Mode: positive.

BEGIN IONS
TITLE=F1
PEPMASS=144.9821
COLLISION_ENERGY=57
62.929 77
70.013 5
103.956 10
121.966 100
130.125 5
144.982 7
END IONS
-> Reads as inorganic or metal-containing ion. Confidence 0.80. Elutes at 6.4 min.

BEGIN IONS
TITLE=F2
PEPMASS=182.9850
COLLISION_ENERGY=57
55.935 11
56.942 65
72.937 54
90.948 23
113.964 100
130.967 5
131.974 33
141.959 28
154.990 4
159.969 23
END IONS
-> Reads as inorganic or metal-containing ion. Confidence 0.80. Elutes at 6.4 min.

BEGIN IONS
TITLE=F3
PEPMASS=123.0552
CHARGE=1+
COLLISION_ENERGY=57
53.039 4 C4H5+ loss of C2H2N2O
62.936 1
75.086 1
78.034 3 C5H4N+ loss of CH3NO
80.049 45 C5H6N+ loss of HNCO
86.956 1
96.044 15 C5H6NO+ loss of HCN
123.055 100 precursor
END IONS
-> [M+H]+ of C6H6N2O, probably Nicotinamide, NC(=O)c1cccnc1. Class: Pyridines and derivatives. Confidence 0.88. Elutes at 6.4 min.
Candidates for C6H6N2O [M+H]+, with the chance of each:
  Nicotinamide, NC(=O)c1cccnc1 (0.88)
  not listed (0.12)

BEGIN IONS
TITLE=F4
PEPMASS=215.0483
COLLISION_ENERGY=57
53.039 54 C4H5+
95.049 75 C6H7O+
96.052 91
106.048 36
125.071 52 C6H9N2O+ loss of C2H2O2S
141.000 57 C6H5O2S+ loss of C2H6N2O
142.004 82
158.027 54 C6H8NO2S+ loss of C2H3NO
159.030 72
169.061 100 C7H9N2O3+ loss of CH2S
END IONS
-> [M+H]+ of C8H10N2O3S; best candidate, uncertain: 1-(benzenesulfonyl)-3-methylurea, CNC(=O)NS(=O)(=O)c1ccccc1. Confidence 0.63. The spectrum may be mixed. Elutes at 6.4 min.
Candidates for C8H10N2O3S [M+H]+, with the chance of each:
  1-(benzenesulfonyl)-3-methylurea, CNC(=O)NS(=O)(=O)c1ccccc1 (0.63)
  not listed (0.37)

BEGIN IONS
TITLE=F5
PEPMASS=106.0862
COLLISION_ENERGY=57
58.065 5 C3H8N+ loss of CH4O2
62.923 5
64.927 5
70.065 91 C4H8N+ loss of 2 H2O
74.062 5
88.076 100 C4H10NO+ loss of H2O
106.086 68 precursor
END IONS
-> Likely Diethanolamine, OCCNCCO or a close isomer (C4H11NO2, [M+H]+). Class: Organonitrogen compounds. Confidence 0.86. Elutes at 6.4 min.
Candidates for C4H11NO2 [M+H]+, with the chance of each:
  Diethanolamine, OCCNCCO (0.46)
  not listed (0.54)

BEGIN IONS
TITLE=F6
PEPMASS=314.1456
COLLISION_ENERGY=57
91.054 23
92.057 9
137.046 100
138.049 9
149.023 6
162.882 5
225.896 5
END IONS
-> The ion is C19H21O4+. The selected precursor is its M+1 isotope peak. Elutes at 6.4 min.

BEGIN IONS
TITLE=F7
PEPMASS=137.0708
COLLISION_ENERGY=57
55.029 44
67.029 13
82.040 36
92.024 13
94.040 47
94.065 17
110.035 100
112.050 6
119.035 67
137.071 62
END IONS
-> The ion is C7H9N2O+. A better scan would help confirm this. The spectrum may be mixed. Elutes at 6.4 min.

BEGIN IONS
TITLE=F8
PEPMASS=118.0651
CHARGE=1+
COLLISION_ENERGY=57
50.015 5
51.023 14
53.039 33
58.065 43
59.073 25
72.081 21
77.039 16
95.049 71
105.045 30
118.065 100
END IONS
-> The ion is C8H8N+. Elutes at 6.4 min.

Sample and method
Organism: Homo sapiens
Mass spectrometer: Thermo Q Exactive HF hybrid Orbitrap
Material: A549 cells
Time: 4 days
Treatment: mock infection (DMEM only)
Strain: A549
Run details: genotype: Human
Study: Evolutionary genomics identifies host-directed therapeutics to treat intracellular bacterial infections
